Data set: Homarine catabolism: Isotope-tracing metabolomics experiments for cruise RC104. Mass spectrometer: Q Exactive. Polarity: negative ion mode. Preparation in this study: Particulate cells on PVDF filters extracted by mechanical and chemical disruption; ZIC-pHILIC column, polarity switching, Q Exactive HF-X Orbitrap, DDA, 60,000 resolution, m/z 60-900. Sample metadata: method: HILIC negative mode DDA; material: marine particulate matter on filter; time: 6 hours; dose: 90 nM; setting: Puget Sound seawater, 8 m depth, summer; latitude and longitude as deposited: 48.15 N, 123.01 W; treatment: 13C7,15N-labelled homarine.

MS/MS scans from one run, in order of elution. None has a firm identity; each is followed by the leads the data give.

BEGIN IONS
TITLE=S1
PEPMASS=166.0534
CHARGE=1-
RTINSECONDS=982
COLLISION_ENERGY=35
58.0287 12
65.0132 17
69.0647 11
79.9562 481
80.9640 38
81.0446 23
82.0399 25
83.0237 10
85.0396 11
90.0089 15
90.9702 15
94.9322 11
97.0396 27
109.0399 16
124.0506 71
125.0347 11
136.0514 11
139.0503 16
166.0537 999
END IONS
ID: No formula scored well. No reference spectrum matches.

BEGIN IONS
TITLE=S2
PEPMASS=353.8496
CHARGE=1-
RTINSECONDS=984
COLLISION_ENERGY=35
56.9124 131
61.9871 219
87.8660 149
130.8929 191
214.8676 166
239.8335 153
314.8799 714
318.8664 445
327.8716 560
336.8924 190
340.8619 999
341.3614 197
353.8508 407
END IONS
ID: Likely inorganic or metal-containing ion.

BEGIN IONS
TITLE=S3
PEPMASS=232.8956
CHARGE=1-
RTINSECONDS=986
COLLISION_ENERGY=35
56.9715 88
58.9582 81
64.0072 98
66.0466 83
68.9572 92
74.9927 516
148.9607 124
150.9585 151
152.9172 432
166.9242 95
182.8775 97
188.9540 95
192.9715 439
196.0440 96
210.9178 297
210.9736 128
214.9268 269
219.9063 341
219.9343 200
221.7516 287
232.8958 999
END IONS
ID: Likely inorganic or metal-containing ion.

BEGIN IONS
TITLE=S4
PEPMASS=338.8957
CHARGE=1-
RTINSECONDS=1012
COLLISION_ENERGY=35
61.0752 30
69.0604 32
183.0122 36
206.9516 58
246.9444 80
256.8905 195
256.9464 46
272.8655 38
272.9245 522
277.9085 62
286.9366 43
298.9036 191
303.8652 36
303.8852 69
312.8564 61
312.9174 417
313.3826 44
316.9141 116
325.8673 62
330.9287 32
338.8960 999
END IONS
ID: Likely inorganic or metal-containing ion.

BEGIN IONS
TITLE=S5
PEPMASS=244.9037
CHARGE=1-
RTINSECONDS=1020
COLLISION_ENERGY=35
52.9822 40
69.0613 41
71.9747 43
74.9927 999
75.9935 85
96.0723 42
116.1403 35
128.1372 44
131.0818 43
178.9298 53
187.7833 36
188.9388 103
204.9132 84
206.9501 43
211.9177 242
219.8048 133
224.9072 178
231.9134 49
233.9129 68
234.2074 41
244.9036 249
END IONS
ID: Likely inorganic or metal-containing ion.

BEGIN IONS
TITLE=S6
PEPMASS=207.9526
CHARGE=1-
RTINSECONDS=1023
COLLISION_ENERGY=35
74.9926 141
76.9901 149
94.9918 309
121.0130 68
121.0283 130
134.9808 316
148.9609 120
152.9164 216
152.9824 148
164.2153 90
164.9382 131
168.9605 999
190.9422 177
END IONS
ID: Likely inorganic or metal-containing ion.

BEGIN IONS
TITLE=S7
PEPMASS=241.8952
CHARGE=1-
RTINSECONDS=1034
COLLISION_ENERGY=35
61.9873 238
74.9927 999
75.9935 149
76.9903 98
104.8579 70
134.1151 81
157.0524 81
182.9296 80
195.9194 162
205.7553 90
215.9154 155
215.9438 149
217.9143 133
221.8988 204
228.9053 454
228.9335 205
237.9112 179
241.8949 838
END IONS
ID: Likely inorganic or metal-containing ion.

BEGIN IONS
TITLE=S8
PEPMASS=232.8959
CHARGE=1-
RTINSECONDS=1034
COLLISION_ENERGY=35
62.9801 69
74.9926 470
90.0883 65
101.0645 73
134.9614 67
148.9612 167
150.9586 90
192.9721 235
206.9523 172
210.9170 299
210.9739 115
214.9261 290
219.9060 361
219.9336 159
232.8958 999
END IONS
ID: Likely inorganic or metal-containing ion.

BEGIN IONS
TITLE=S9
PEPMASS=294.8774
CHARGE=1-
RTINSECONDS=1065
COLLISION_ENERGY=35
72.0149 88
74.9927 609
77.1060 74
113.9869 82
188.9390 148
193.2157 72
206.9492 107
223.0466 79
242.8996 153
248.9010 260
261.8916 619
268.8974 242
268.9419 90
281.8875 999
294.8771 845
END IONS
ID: Likely inorganic or metal-containing ion.

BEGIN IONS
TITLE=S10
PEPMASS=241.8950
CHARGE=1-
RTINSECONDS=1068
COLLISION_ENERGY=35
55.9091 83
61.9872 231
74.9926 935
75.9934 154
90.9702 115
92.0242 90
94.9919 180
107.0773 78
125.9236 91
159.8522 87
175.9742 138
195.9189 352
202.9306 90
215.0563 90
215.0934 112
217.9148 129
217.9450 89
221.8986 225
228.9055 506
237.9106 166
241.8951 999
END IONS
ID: Likely inorganic or metal-containing ion.

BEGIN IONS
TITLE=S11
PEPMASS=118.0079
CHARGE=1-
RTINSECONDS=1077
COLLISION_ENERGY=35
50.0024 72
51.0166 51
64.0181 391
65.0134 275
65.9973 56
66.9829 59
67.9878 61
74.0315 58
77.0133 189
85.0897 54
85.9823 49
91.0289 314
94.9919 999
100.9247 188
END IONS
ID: No formula scored well. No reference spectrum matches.

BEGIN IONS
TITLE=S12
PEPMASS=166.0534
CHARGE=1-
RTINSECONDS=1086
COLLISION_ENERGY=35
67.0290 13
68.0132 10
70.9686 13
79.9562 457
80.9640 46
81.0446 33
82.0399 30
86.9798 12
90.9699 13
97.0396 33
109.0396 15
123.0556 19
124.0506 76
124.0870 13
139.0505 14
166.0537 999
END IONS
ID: No formula scored well. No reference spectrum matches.

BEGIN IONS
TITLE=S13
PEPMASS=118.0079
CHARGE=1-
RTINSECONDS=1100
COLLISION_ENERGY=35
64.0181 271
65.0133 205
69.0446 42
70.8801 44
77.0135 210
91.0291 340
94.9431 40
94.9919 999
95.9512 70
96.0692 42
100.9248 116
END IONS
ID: No formula scored well. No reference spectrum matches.

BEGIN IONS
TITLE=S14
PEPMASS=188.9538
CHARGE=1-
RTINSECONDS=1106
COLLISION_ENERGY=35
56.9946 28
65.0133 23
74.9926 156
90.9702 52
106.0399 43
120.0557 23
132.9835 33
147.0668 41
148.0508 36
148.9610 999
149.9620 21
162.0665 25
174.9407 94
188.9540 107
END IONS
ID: Likely inorganic or metal-containing ion. This scan alone may not settle the call.

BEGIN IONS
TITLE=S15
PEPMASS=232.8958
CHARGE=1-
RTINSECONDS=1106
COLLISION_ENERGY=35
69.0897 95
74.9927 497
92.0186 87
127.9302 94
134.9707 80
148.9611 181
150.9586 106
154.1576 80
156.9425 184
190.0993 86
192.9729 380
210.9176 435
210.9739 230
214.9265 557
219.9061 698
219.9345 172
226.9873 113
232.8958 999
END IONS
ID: Likely inorganic or metal-containing ion.

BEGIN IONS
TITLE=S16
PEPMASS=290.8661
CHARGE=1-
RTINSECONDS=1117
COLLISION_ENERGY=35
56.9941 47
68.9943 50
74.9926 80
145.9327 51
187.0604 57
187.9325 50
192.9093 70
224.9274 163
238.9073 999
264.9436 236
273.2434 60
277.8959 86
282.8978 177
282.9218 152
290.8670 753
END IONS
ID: Likely inorganic or metal-containing ion. This scan alone may not settle the call.

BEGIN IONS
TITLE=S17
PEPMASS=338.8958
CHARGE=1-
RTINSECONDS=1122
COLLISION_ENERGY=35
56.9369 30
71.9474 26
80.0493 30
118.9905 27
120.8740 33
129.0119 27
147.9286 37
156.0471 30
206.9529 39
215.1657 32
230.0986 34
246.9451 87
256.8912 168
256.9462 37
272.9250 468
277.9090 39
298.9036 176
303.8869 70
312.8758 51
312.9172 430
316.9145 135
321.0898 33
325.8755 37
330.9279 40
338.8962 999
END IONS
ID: Likely inorganic or metal-containing ion. This scan alone may not settle the call.

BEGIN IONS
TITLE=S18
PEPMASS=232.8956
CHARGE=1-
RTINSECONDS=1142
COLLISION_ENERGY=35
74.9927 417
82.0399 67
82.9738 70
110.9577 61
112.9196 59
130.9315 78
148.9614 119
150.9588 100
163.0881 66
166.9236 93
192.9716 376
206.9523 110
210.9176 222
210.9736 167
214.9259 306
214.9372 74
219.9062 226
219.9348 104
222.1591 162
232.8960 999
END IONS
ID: Likely inorganic or metal-containing ion.

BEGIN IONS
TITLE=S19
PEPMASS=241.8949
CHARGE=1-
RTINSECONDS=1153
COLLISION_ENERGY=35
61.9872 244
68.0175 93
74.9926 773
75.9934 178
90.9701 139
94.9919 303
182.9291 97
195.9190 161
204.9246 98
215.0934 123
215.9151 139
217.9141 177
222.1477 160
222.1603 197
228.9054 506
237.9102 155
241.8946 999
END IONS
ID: Likely inorganic or metal-containing ion.
